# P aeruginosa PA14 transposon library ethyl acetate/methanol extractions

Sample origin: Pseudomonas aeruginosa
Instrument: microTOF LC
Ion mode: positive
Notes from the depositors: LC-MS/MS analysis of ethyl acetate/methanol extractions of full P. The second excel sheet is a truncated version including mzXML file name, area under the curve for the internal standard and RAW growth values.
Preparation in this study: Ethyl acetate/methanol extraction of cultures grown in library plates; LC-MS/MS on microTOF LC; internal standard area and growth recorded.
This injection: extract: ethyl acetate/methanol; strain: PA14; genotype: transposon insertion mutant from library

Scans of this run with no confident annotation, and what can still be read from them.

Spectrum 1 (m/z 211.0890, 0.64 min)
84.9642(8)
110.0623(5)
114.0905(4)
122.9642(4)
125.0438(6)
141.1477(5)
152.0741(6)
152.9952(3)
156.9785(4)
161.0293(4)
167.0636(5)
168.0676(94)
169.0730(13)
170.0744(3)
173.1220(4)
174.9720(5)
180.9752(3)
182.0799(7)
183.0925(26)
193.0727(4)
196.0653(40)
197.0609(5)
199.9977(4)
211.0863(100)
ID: Best ion formula, uncertain: C13H11N2O+. A better scan would help confirm this. Confidence 0.75.
Possible structures (probability): Pyocyanin, C[n+]1c2ccccc2nc2c([O-])cccc21 as [M+H]+: 0.38 | C[n+]1c2ccccc2nc2cc(O)ccc21 as [M]+: 0.05 | other: 0.57
Annotated peaks: 183.0925 = C12H11N2+ loss of CO | 211.0863 = C13H11N2O+ precursor

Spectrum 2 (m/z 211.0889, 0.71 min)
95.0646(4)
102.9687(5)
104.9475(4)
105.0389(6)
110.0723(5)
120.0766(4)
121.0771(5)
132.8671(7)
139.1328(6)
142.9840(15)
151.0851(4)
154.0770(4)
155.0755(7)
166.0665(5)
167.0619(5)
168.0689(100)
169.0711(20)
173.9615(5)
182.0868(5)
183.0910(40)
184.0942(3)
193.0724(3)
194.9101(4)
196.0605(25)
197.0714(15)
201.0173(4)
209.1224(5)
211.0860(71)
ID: [M+H]+ of C13H10N2O, probably Pyocyanin, C[n+]1c2ccccc2nc2c([O-])cccc21. Confidence 0.86.
Possible structures for C13H10N2O [M+H]+ (probability): Pyocyanin, C[n+]1c2ccccc2nc2c([O-])cccc21: 0.86 | other: 0.14
Annotated peaks: 166.0665 = C12H8N+ loss of CH3NO | 167.0619 = C11H7N2+ loss of C2H4O | 183.0910 = C12H11N2+ loss of CO | 197.0714 = C12H9N2O+ loss of CH2 | 211.0860 = C13H11N2O+ precursor

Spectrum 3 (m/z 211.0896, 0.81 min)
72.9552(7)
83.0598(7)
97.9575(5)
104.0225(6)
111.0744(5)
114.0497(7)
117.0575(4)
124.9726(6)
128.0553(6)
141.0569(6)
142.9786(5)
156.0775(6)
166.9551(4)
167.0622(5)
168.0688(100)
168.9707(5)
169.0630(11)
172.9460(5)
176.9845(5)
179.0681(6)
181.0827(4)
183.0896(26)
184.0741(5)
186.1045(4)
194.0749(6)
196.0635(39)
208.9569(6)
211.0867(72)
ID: Likely formula C13H10N2O ([M+H]+, ion C13H11N2O+). Confidence 0.80.
Possible structures for C13H10N2O [M+H]+ (probability): Pyocyanin, C[n+]1c2ccccc2nc2c([O-])cccc21: 0.13 | 2-Methoxyphenazine, COc1ccc2nc3ccccc3nc2c1: 0.09 | other: 0.78
Annotated peaks: 167.0622 = C11H7N2+ loss of C2H4O | 169.0630 = C12H9O+ loss of CH2N2 | 183.0896 = C12H11N2+ loss of CO | 184.0741 = C12H10NO+ loss of HCN | 211.0867 = C13H11N2O+ precursor
